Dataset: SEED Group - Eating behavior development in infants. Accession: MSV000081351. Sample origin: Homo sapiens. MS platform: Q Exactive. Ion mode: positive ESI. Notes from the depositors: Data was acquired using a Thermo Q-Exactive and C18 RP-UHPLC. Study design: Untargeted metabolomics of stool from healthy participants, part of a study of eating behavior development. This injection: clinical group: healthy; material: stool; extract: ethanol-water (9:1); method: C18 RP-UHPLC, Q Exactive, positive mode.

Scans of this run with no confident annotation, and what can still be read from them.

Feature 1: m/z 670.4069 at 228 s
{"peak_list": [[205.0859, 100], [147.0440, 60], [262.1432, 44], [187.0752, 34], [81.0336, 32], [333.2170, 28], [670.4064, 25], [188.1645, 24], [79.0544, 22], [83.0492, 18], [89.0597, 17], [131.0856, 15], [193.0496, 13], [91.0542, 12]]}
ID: Small ions: 131.0856 C10H11+, 91.0542 C7H7+, 89.0597 C4H9O2+, 83.0492 C5H7O+, 81.0336 C5H5O+, 79.0544 C6H7+. Formula candidates: C35H61NO9P+ (score 0.42, explains 100%). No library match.

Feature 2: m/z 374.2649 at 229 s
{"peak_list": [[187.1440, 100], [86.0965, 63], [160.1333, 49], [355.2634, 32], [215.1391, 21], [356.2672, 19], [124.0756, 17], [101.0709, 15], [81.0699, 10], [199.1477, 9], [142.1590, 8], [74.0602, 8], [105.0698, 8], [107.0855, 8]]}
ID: Small ions: 160.1333 C8H18NO2+, 142.1590 C9H20N+, 107.0855 C8H11+, 105.0698 C8H9+, 101.0709 C4H9N2O+, 86.0965 C5H12N+, 81.0699 C6H9+, 74.0602 C3H8NO+. Formula candidates: C18H36N3O5+ (score 0.12, explains 88%). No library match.

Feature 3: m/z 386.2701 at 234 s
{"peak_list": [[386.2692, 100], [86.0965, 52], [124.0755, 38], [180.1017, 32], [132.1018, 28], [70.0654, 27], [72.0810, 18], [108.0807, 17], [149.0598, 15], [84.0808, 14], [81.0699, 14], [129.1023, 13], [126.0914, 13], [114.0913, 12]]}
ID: Ion formula probably C24H36NO3+. This scan alone may not settle the call. (p = 0.76).
Assigned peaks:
- 70.0654 = C4H8N+
- 72.0810 = C4H10N+
- 81.0699 = C6H9+
- 84.0808 = C5H10N+
- 86.0965 = C5H12N+
- 108.0807 = C7H10N+
- 114.0913 = C6H12NO+
- 124.0755 = C7H10NO+
- 126.0914 = C7H12NO+
- 132.1018 = C6H14NO2+
- 149.0598 = C9H9O2+
- 180.1017 = C10H14NO2+
- 386.2692 = C24H36NO3+ precursor
